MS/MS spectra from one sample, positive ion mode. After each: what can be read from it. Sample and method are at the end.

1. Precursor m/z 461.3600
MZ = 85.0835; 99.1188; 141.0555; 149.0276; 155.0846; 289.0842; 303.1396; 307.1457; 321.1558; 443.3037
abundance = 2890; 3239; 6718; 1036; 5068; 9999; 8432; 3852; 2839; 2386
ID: The ion is C29H49O4+. This scan alone may not settle the call. Some main peaks are unassigned, so the spectrum may be mixed. RT = 3966 s

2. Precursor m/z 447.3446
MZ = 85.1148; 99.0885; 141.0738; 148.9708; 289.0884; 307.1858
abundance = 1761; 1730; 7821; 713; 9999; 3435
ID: Ion formula probably C28H47O4+. Some main peaks are unassigned, so the spectrum may be mixed. RT = 3968 s

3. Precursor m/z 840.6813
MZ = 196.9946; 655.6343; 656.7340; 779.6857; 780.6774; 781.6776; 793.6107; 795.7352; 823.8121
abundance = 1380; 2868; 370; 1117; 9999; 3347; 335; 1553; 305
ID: Ion formula probably C49H95NO7P+. This scan alone may not settle the call. RT = 3969 s

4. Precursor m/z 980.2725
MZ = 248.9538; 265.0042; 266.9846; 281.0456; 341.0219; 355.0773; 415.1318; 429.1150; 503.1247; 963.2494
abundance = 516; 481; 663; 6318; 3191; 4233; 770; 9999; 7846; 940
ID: Likely siloxane background ion. This scan alone may not settle the call. RT = 3984 s

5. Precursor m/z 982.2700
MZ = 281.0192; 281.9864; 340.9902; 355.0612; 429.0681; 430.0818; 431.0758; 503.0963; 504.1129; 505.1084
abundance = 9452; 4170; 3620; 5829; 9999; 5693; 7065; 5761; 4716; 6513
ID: Likely siloxane background ion. This scan alone may not settle the call. RT = 3984 s

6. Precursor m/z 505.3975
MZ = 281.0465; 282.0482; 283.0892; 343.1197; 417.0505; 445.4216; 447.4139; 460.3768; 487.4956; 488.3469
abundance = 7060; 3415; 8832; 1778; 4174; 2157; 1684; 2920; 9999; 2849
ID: Likely siloxane background ion. This scan alone may not settle the call. RT = 3986 s

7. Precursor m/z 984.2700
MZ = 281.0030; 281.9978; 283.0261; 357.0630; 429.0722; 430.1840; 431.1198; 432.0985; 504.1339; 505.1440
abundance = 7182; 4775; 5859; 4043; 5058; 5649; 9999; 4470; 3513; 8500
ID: Likely siloxane background ion. This scan alone may not settle the call. RT = 3988 s

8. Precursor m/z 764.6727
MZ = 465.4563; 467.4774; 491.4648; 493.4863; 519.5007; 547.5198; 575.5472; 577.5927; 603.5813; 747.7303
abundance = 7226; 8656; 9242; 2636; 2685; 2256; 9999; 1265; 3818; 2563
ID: Ion formula probably C47H90NO6+. RT = 3996 s

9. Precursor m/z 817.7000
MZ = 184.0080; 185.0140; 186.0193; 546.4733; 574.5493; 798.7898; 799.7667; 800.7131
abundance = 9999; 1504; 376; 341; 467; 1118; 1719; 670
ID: Ion formula probably C50H93N2O6+. Another ion of the same compound would help confirm this. Some main peaks are unassigned, so the spectrum may be mixed. RT = 4003 s

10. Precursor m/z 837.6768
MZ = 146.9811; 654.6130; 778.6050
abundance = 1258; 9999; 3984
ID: Probably SM 42:1;O2, C47H95N2O6P, as [M+Na]+. RT = 4019 s.
Annotated peaks: 778.6050 C44H86NNaO6P+ (loss of C3H9N); 146.9811 C2H5NaO4P+

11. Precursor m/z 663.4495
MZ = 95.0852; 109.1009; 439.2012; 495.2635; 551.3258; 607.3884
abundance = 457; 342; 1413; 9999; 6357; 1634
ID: [M+H]+ of C42H63O4P, probably Tris(2,4-di-tert-butylphenyl)phosphate, CC(C)(C)c1ccc(OP(=O)(Oc2ccc(C(C)(C)C)cc2C(C)(C)C)Oc2ccc(C(C)(C)C)cc2C(C)(C)C)c(C(C)(C)C)c1. RT = 4025 s.
Annotated peaks: 607.3884 C38H56O4P+ (loss of C4H8); 551.3258 C34H48O4P+; 495.2635 C30H40O4P+; 439.2012 C26H32O4P+; 95.0852 C7H11+
Ranked candidates for C42H63O4P [M+H]+: Tris(2,4-di-tert-butylphenyl)phosphate, CC(C)(C)c1ccc(OP(=O)(Oc2ccc(C(C)(C)C)cc2C(C)(C)C)Oc2ccc(C(C)(C)C)cc2C(C)(C)C)c(C(C)(C)C)c1 80%; tris(3,5-ditert-butylphenyl) phosphate, CC(C)(C)c1cc(OP(=O)(Oc2cc(C(C)(C)C)cc(C(C)(C)C)c2)Oc2cc(C(C)(C)C)cc(C(C)(C)C)c2)cc(C(C)(C)C)c1 4%; other 16%

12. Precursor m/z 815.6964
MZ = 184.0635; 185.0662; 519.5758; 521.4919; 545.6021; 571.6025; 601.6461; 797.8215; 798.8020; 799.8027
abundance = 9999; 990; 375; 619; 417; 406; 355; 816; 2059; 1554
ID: A weak lead: SM 42:1;O2, C47H95N2O6P, [M+H]+. RT = 4029 s.
Annotated peaks: 545.6021 C39H77+

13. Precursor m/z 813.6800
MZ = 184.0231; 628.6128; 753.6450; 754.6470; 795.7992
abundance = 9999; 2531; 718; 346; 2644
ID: Ion formula probably C47H94N2O6P+. RT = 4029 s

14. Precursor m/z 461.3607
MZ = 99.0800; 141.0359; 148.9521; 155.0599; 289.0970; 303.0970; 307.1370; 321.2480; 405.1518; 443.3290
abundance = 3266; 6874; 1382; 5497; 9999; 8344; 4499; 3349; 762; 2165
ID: Ion formula probably C29H49O4+. This scan alone may not settle the call. Some main peaks are unassigned, so the spectrum may be mixed. RT = 4030 s

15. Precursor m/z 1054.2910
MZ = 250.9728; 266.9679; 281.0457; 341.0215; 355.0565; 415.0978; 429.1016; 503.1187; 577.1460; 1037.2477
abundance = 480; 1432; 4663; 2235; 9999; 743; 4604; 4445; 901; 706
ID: Likely siloxane background ion. This scan alone may not settle the call. RT = 4045 s

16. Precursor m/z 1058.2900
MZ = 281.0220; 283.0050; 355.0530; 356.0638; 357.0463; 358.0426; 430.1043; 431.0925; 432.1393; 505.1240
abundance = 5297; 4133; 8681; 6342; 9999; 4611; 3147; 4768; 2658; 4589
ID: Likely siloxane background ion. This scan alone may not settle the call. RT = 4046 s

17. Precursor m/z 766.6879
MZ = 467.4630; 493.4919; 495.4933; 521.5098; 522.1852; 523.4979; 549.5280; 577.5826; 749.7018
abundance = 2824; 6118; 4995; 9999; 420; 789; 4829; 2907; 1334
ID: The ion is C47H92NO6+. This scan alone may not settle the call. RT = 4054 s

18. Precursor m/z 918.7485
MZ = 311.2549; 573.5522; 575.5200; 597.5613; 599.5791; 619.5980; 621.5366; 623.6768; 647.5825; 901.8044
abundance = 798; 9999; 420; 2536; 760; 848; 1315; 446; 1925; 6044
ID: Ion formula probably C59H100NO6+. RT = 4055 s

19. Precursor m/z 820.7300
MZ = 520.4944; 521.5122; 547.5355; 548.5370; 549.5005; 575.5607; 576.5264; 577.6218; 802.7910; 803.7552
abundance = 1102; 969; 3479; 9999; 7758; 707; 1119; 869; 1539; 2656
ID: Ion formula probably C51H98NO6+. This scan alone may not settle the call. RT = 4063 s

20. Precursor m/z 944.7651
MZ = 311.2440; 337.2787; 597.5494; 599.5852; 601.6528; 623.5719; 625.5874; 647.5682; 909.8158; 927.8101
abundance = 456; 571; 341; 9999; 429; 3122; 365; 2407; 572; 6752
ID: The ion is C61H102NO6+. This scan alone may not settle the call. RT = 4064 s.
Annotated peaks: 623.5719 C43H75O2+

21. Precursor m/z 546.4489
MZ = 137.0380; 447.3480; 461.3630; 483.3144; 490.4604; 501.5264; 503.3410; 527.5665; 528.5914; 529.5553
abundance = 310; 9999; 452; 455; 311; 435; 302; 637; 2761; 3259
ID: Ion formula probably C34H60NO4+. RT = 4068 s

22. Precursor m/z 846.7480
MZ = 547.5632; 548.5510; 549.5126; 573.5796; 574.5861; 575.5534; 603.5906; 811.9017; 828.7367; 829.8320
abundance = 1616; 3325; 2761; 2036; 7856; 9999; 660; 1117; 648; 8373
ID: Ion formula probably C53H100NO6+. This scan alone may not settle the call. RT = 4073 s

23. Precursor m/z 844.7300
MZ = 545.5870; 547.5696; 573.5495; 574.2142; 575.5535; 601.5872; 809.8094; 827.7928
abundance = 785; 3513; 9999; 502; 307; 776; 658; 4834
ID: Ion formula probably C53H98NO6+. This scan alone may not settle the call. RT = 4075 s

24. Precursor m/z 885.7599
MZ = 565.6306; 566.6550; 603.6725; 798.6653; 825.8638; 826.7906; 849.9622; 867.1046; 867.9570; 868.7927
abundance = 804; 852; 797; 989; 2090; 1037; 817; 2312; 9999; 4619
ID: Ion formula probably C55H101N2O6+. Another ion of the same compound would help confirm this. Some main peaks are unassigned, so the spectrum may be mixed. RT = 4087 s

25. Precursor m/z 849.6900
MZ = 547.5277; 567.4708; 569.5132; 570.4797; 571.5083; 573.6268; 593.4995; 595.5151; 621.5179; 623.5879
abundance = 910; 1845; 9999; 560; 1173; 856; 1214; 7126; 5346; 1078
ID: Ion formula probably C53H94NaO6+. RT = 4089 s.
Annotated peaks: 621.5179 C40H70NaO3+; 571.5083 C38H67O3+; 569.5132 C35H69O5+; 567.4708 C36H64NaO3+

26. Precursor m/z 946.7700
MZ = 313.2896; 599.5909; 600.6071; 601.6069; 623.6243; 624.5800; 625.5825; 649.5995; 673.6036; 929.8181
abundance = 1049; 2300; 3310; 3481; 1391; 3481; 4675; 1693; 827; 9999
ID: Ion formula probably C61H102NO6+. What was isolated is the M+2 isotope of that ion. RT = 4096 s

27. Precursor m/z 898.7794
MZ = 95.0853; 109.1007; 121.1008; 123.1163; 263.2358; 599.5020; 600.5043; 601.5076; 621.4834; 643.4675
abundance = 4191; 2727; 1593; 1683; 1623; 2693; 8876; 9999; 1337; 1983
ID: The ion is C57H104NO6+. RT = 4096 s

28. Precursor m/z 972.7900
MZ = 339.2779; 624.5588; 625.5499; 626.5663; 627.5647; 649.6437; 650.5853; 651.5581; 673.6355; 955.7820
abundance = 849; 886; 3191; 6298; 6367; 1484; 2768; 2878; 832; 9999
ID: Ion formula probably C63H104NO6+. What was isolated is the M+2 isotope of that ion. RT = 4099 s

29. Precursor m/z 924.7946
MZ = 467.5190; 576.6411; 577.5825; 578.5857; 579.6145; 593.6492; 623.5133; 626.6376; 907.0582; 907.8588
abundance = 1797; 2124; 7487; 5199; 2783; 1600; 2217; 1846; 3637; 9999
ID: Ion formula probably C59H106NO6+. RT = 4106 s

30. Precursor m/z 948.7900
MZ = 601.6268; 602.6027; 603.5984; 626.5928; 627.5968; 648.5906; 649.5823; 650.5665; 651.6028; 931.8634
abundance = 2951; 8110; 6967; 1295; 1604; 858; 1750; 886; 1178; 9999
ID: Ion formula probably C61H104NO6+. What was isolated is the M+2 isotope of that ion. RT = 4111 s

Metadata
Species: Mus musculus
Acquired on: LTQ Orbitrap Velos
Method: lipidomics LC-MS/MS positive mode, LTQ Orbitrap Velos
Material: lung
Time: 4 days
Data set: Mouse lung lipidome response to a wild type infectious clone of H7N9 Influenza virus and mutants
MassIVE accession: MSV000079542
